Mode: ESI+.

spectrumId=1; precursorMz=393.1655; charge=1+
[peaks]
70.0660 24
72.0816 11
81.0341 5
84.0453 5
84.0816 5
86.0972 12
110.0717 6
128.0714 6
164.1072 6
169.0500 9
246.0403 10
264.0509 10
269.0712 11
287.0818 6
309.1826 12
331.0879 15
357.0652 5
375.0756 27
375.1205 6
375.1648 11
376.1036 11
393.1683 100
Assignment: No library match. Formula: undetermined. Low-mass fragments fit 128.0714 C6H10NO2+, 110.0717 C5H8N3+, 86.0972 C5H12N+, 84.0816 C5H10N+, 84.0453 C4H6NO+, 81.0341 C5H5O+, 72.0816 C4H10N+, 70.0660 C4H8N+. Possible markers: 110.0717 (histidine immonium), 86.0972 (leucine or isoleucine immonium), 84.0816 (lysine or pipecolate immonium). It comes off at 5.8 min.

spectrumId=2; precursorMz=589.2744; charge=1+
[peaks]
70.0660 41 C4H8N+
72.0816 14 C4H10N+
81.0341 11 C5H5O+
84.0816 11 C5H10N+
85.0291 13 C4H5O2+
86.0971 13 C5H12N+
110.0719 51 C5H8N3+
116.0714 11 C5H10NO2+
155.0936 16 C6H11N4O+
156.0774 14 C6H10N3O2+
181.0980 12 C9H13N2O2+
191.0825 30 C10H11N2O2+
226.1200 17 C10H16N3O3+
227.1040 20 C10H15N2O4+
249.0989 12
266.1252 52
346.1516 100
363.1779 87
446.2172 28 C20H28N7O5+
474.2106 54 C21H28N7O6+
553.2544 11 C26H33N8O6+ (loss of 2 H2O)
571.2626 16
Assignment: Likely formula C26H36N8O8 ([M+H]+, ion C26H37N8O8+). Confidence 0.80. It comes off at 5.8 min.
Possible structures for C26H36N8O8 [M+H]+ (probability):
- 14% NC(=O)CCC(NC(=O)C(Cc1cnc[nH]1)NC(=O)C1CCCN1C(=O)C1CCC(=O)N1)C(=O)N1CCCC1C(=O)O (in silico)
- 86% not listed

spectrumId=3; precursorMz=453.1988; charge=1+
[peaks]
70.0660 10 C4H8N+
84.0452 6 C4H6NO+
110.0719 3
116.0713 29 C5H10NO2+
181.0978 10 C9H13N2O2+
209.0929 40 C10H13N2O3+
227.1035 100 C10H15N2O4+
279.1346 5 C14H19N2O4+
453.1978 24 C20H29N4O8+ (precursor)
Assignment: Ion formula probably C20H29N4O8+. Another ion of the same compound would help confirm this. Confidence 0.68. It comes off at 5.8 min.

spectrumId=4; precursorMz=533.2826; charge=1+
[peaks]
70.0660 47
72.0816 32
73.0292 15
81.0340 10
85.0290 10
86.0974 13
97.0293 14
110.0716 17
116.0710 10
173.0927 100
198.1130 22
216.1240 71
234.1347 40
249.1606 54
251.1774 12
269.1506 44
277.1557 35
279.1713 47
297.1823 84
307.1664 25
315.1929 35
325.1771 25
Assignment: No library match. Formula: undetermined. Low-mass fragments fit 173.0927 C7H13N2O3+, 116.0710 C5H10NO2+, 110.0716 C5H8N3+, 97.0293 C5H5O2+, 85.0290 C4H5O2+, 81.0340 C5H5O+, 73.0292 C3H5O2+, 72.0816 C4H10N+, 70.0660 C4H8N+. Possible markers: 110.0716 (histidine immonium), 70.0660 (proline immonium). It comes off at 5.8 min.

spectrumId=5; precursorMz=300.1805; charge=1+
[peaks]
59.0738 14
70.0660 11 C4H8N+
72.0817 5 C4H10N+
86.0972 8 C5H12N+
97.0292 8 C5H5O2+
104.1077 17 C5H14NO+
126.0556 6 C6H8NO2+
137.0603 7 C8H9O2+
157.0976 9
164.1074 6 C10H14NO+
210.1132 10 C11H16NO3+ (loss of C4H10O2)
212.1288 100 C11H18NO3+ (loss of C4H8O2)
213.1357 10
223.1085 6
241.1188 7
252.1238 10 C13H18NO4+ (loss of C2H8O)
264.1236 5
265.1193 10
282.0981 6
282.1353 28
283.1320 8
300.1822 78 C15H26NO5+ (precursor)
Assignment: Ion formula probably C15H26NO5+. Confidence 0.72. It comes off at 5.8 min.

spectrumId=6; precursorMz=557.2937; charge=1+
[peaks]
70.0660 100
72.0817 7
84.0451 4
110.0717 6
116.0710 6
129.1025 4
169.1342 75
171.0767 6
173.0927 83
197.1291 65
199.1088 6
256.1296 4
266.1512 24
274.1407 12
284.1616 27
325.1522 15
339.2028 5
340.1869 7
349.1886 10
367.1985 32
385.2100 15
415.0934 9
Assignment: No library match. Formula: undetermined. Low-mass fragments fit 173.0927 C7H13N2O3+, 171.0767 C7H11N2O3+, 169.1342 C9H17N2O+, 116.0710 C5H10NO2+, 110.0717 C5H8N3+, 72.0817 C4H10N+, 70.0660 C4H8N+. Possible markers: 70.0660 (proline immonium). It comes off at 5.8 min.

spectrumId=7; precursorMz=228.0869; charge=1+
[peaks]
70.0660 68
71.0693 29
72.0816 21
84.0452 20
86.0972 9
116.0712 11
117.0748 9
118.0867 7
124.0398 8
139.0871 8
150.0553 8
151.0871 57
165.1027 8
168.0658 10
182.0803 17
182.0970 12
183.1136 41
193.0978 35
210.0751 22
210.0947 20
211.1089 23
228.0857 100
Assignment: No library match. Formula: undetermined. Neutral losses: C2H4O2 to 168.0658. Low-mass fragments fit 165.1027 C9H13N2O+, 151.0871 C8H11N2O+, 124.0398 C6H6NO2+, 118.0867 C5H12NO2+, 116.0712 C5H10NO2+, 86.0972 C5H12N+, 84.0452 C4H6NO+, 72.0816 C4H10N+, 70.0660 C4H8N+. Possible markers: 84.0452 (glutamate or glutamine fragment), 70.0660 (proline immonium). It comes off at 5.8 min.

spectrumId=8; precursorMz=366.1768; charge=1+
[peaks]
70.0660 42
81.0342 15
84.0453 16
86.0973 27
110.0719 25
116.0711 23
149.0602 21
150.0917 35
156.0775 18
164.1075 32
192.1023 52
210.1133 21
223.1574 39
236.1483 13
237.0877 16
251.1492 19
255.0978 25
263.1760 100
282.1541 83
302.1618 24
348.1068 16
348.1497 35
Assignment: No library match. Formula: undetermined. Neutral losses: CH2O2 + H2O to 302.1618. Low-mass fragments fit 164.1075 C10H14NO+, 156.0775 C6H10N3O2+, 150.0917 C9H12NO+, 116.0711 C5H10NO2+, 110.0719 C5H8N3+, 86.0973 C5H12N+, 84.0453 C4H6NO+, 81.0342 C5H5O+, 70.0660 C4H8N+. Possible markers: 110.0719 (histidine immonium), 86.0973 (leucine or isoleucine immonium), 84.0453 (glutamate or glutamine fragment). It comes off at 5.8 min.

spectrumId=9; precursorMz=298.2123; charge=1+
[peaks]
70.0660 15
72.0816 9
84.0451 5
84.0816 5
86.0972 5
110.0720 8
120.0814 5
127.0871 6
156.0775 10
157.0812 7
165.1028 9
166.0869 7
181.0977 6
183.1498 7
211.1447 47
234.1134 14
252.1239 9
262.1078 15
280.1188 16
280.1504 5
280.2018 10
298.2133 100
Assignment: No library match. Formula: undetermined. Low-mass fragments fit 165.1028 C9H13N2O+, 156.0775 C6H10N3O2+, 127.0871 C6H11N2O+, 120.0814 C8H10N+, 110.0720 C5H8N3+, 86.0972 C5H12N+, 84.0816 C5H10N+, 84.0451 C4H6NO+, 72.0816 C4H10N+, 70.0660 C4H8N+. Possible markers: 110.0720 (histidine immonium), 70.0660 (proline immonium). It comes off at 5.8 min.

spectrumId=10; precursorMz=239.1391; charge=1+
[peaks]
70.0660 5 C4H8N+
76.0401 14 C2H6NO2+
81.0344 5 C5H5O+
84.0451 4 C4H6NO+
89.0604 4
100.0763 4 C5H10NO+
119.0497 6 C8H7O+
128.0710 4 C6H10NO2+
136.0762 6 C8H10NO+
138.0554 5 C7H8NO2+
147.1006 6
176.0712 7 C10H10NO2+ (loss of C2H9NO)
193.1064 30
194.0827 12 C10H12NO3+ (loss of C2H7N)
194.1190 4 C11H16NO2+ (loss of CH3NO)
204.0661 4
208.0610 4
221.0925 7
221.1285 4 C12H17N2O2+ (loss of H2O)
222.0765 18
222.1131 6 C12H16NO3+ (loss of NH3)
239.1395 100 C12H19N2O3+ (precursor)
Assignment: Ion formula probably C12H19N2O3+. Confidence 0.72. It comes off at 5.8 min.

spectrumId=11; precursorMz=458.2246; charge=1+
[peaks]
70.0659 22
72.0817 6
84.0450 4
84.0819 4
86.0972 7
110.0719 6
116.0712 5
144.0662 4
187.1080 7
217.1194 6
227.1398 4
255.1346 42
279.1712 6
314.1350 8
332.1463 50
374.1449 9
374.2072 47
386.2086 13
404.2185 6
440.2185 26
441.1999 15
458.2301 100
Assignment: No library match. Tentative formulas, best first: C19H32N5O8+ 0.18. Neutral losses: NH3 to 441.1999. Low-mass fragments fit 144.0662 C6H10NO3+, 116.0712 C5H10NO2+, 110.0719 C5H8N3+, 86.0972 C5H12N+, 84.0450 C4H6NO+, 70.0659 C4H8N+. Possible markers: 70.0659 (proline immonium). It comes off at 5.8 min.

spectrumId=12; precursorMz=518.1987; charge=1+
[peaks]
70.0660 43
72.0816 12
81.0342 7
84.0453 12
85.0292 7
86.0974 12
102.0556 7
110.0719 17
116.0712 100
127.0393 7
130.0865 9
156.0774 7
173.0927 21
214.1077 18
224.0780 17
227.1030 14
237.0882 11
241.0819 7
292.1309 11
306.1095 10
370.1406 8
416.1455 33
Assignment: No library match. Tentative formulas, best first: C22H28N7O8+ 0.10. Low-mass fragments fit 173.0927 C7H13N2O3+, 156.0774 C6H10N3O2+, 130.0865 C6H12NO2+, 127.0393 C6H7O3+, 116.0712 C5H10NO2+, 110.0719 C5H8N3+, 102.0556 C4H8NO2+, 86.0974 C5H12N+, 85.0292 C4H5O2+, 84.0453 C4H6NO+, 81.0342 C5H5O+, 72.0816 C4H10N+, 70.0660 C4H8N+. Possible markers: 110.0719 (histidine immonium), 70.0660 (proline immonium). It comes off at 5.8 min.

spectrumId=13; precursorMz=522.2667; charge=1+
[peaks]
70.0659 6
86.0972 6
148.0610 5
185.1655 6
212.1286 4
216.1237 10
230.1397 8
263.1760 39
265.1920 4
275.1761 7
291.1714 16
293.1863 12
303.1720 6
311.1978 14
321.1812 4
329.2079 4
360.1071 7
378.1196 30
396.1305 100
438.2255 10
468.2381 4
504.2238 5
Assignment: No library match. Formula: undetermined. Low-mass fragments fit 86.0972 C5H12N+, 70.0659 C4H8N+. It comes off at 5.8 min.

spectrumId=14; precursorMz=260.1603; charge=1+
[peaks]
86.0972 12 C5H12N+
96.0450 100 C5H6NO+
119.0497 11 C8H7O+
123.0445 28 C7H7O2+
147.0444 23
165.0551 53
Assignment: Likely formula C11H21N3O4 ([M+H]+, ion C11H22N3O4+). A better scan would help confirm this. Confidence 0.93. It comes off at 5.8 min.

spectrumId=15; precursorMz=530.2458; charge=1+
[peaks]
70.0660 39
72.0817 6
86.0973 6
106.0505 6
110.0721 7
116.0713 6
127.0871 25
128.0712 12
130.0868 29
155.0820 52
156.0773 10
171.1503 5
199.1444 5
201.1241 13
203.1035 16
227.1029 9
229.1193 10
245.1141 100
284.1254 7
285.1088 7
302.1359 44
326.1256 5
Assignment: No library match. Formula: undetermined. Low-mass fragments fit 156.0773 C6H10N3O2+, 155.0820 C7H11N2O2+, 130.0868 C6H12NO2+, 128.0712 C6H10NO2+, 127.0871 C6H11N2O+, 116.0713 C5H10NO2+, 110.0721 C5H8N3+, 106.0505 C3H8NO3+, 86.0973 C5H12N+, 70.0660 C4H8N+. Possible markers: 70.0660 (proline immonium). It comes off at 5.8 min.

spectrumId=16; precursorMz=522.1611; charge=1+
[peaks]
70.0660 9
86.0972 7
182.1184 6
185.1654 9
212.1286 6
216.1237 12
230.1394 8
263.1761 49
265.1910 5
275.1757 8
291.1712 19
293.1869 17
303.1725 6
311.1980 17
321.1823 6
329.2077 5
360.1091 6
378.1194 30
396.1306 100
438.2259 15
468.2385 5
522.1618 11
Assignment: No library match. Formula: undetermined. Low-mass fragments fit 86.0972 C5H12N+, 70.0660 C4H8N+. It comes off at 5.8 min.

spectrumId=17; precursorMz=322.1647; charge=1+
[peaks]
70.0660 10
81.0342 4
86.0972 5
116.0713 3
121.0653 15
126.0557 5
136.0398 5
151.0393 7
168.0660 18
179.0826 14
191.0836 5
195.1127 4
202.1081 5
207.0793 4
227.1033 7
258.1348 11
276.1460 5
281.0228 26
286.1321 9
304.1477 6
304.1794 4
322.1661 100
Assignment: Probably not a sample metabolite as such: calcium adduct ion, CaC12H27N4O2Na+. Confidence 0.52. It comes off at 5.8 min.

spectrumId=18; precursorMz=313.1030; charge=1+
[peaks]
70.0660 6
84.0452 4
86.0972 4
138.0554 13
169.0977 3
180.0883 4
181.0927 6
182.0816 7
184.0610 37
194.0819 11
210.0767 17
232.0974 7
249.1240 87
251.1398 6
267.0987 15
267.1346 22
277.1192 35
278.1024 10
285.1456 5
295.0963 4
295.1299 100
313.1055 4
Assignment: Likely formula C13H16N2O7 ([M+H]+, ion C13H17N2O7+). It comes off at 5.8 min.

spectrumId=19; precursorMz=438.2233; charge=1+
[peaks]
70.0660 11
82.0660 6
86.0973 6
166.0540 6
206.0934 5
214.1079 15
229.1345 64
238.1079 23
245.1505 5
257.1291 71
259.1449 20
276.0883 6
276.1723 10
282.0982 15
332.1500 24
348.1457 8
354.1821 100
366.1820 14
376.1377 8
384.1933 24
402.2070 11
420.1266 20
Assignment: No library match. Tentative formulas, best first: C21H32N3O7+ 0.83. The first would be C21H31N3O7 as [M+H]+. Assuming C21H32N3O7+: main product ions: 384.1933 C21H26N3O4+, 366.1820 C21H24N3O3+, 354.1821 C20H24N3O3+, 348.1457 C18H22NO6+, 332.1500 C18H22NO5+, 282.0982 C13H16NO6+, 276.1723 C15H22N3O2+, 276.0883 C14H14NO5+, 259.1449 C15H19N2O2+, 257.1291 C15H17N2O2+, 245.1505 C11H21N2O4+, 238.1079 C12H16NO4+, 229.1345 C14H17N2O+, 214.1079 C10H16NO4+, 206.0934 C10H12N3O2+, 86.0973 C5H12N+, 82.0660 C5H8N+, 70.0660 C4H8N+. Neutral losses: 3 H2O to 384.1933, C6H10O5 to 276.1723. It comes off at 5.8 min.

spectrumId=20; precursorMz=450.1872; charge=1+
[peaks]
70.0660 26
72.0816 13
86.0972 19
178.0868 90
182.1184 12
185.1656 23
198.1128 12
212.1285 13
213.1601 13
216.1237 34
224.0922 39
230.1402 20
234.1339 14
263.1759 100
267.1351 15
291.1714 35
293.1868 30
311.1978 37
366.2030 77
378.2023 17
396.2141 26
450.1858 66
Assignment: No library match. Tentative formulas, best first: C21H28N3O8+ 0.63. The first would be C21H27N3O8 as [M+H]+. Assuming C21H28N3O8+: assigned ions: 366.2030 C18H28N3O5+, 293.1868 C16H25N2O3+, 291.1714 C16H23N2O3+, 267.1351 C13H19N2O4+, 263.1759 C15H23N2O2+, 234.1339 C10H20NO5+, 230.1402 C11H20NO4+, 224.0922 C11H14NO4+, 216.1237 C10H18NO4+, 213.1601 C11H21N2O2+, 212.1285 C11H18NO3+, 198.1128 C10H16NO3+, 185.1656 C10H21N2O+, 182.1184 C10H16NO2+, 178.0868 C10H12NO2+, 86.0972 C5H12N+, 72.0816 C4H10N+, 70.0660 C4H8N+. It comes off at 5.8 min.

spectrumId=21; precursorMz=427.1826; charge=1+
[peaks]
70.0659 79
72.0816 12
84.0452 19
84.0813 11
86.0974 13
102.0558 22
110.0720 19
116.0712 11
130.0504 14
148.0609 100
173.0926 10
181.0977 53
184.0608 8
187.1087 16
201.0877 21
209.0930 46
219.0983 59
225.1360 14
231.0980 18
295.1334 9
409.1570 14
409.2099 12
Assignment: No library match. Formula: undetermined. Low-mass fragments fit 173.0926 C7H13N2O3+, 130.0504 C5H8NO3+, 116.0712 C5H10NO2+, 110.0720 C5H8N3+, 102.0558 C4H8NO2+, 86.0974 C5H12N+, 84.0813 C5H10N+, 84.0452 C4H6NO+, 72.0816 C4H10N+, 70.0659 C4H8N+. Possible markers: 110.0720 (histidine immonium), 84.0452 (glutamate or glutamine fragment), 70.0659 (proline immonium). It comes off at 5.8 min.

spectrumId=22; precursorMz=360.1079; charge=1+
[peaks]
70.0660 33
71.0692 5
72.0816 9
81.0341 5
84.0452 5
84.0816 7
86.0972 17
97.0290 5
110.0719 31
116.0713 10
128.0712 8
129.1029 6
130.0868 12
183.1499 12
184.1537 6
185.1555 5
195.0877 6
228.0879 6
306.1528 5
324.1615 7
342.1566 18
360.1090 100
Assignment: Ion formula probably C18H18NO7+. Another ion of the same compound would help confirm this. It comes off at 5.8 min.

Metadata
Source given for the study: cereal vinegar sediment (food)
MS platform: Q Exactive HF-X
Extract: 80% methanol
Method: positive mode, HSS T3, Q Exactive HF-X
Material: cereal vinegar sediment
Project: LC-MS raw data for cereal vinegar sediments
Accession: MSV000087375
